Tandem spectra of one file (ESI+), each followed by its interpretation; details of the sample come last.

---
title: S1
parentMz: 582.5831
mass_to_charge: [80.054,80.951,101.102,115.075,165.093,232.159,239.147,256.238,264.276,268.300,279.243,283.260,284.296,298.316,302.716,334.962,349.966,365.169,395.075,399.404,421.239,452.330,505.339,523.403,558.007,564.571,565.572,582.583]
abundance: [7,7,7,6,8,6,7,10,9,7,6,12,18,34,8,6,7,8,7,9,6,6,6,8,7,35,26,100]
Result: Tentatively the lipid Cer 37:0;O2 (C37H75NO3, [M+H]+). RT 533 s.

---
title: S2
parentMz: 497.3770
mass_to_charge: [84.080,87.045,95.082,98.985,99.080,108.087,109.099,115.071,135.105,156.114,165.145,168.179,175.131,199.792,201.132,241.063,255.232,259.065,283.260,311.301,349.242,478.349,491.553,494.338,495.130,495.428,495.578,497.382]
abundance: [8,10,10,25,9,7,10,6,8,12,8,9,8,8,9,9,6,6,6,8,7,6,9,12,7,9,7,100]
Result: Low-mass fragments fit 87.045 C4H7O2+, 84.080 C5H10N+. Formula: undetermined. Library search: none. RT 518 s.

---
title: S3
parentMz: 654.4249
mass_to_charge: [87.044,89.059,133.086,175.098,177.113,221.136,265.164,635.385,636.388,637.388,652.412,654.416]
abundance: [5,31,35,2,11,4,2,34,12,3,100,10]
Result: Low-mass fragments fit 89.059 C4H9O2+, 87.044 C4H7O2+. Formula: undetermined. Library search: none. RT 185 s.

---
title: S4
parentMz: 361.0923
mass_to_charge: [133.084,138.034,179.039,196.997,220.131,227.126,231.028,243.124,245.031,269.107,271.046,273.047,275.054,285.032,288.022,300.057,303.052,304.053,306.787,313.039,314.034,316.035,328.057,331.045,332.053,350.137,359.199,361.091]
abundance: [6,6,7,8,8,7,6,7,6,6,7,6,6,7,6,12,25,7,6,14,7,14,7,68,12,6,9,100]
ann: [null,null,null,null,null,null,"C12H7O5+",null,"C9H9O8+",null,"C11H11O8+ (C7H6 lost)",null,"C14H11O6+ (C4H6O2 lost)",null,null,null,"C15H11O7+ (C3H6O lost)",null,null,null,null,null,"C17H12O7+•","C16H11O8+ (C2H6 lost)","C16H12O8+•",null,null,"precursor"]
Result: Likely formula C18H16O8 ([M+H]+, ion C18H17O8+). RT 200 s.
Chance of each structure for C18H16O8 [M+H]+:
Sideritoflavone, COc1c(OC)c(O)c2c(=O)cc(-c3ccc(O)c(O)c3)oc2c1OC: 10%
Thymonin, COc1cc(-c2cc(=O)c3c(O)c(O)c(OC)c(OC)c3o2)ccc1O: 5%
Sudachitin, COc1cc(-c2cc(=O)c3c(O)c(OC)c(O)c(OC)c3o2)ccc1O: 4%
none of these: 81%

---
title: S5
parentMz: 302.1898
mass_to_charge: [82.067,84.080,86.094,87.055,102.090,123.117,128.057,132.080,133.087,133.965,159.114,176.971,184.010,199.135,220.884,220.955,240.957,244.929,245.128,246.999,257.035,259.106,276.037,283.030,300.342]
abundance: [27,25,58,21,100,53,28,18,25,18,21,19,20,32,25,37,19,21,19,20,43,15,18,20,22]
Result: Low-mass fragments fit 123.117 C9H15+, 87.055 C3H7N2O+, 84.080 C5H10N+. Formula: undetermined. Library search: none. RT 110 s.

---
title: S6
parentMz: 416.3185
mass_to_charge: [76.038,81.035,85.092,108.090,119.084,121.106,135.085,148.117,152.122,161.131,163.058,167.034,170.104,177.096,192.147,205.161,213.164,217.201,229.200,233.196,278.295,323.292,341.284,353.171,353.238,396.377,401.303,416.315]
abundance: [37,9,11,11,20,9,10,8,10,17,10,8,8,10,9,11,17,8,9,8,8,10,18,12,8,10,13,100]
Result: Best ion formula, uncertain: C26H42NO3+. This scan alone may not settle the call. RT 524 s.

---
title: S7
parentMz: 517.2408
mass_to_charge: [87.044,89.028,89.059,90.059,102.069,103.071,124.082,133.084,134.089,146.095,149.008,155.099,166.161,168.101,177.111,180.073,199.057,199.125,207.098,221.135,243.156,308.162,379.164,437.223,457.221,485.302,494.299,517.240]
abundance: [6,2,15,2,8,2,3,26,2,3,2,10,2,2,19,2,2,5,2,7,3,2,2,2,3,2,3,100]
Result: Best ion formula, uncertain: C26H38NaO9+. Another ion of the same compound would help confirm this. RT 213 s.

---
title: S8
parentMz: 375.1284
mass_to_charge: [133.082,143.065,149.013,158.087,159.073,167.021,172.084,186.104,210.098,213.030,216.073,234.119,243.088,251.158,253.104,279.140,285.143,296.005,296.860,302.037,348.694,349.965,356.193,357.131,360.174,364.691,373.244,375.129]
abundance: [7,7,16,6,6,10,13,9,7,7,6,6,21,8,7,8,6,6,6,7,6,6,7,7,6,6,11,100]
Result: Best ion formula, uncertain: C17H19N4O6+. This scan alone may not settle the call. RT 157 s.

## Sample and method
Species: Homo sapiens
Mass spectrometer: maXis impact HD
Study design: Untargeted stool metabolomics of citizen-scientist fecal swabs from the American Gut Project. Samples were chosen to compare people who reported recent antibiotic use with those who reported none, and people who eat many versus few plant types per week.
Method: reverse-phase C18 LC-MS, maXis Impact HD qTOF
Extract: 90% ethanol-water
Material: stool (fecal swab)
Project: American Gut Phase 1 - Metabolomics
Keywords: human, stool, fecal, metabolome
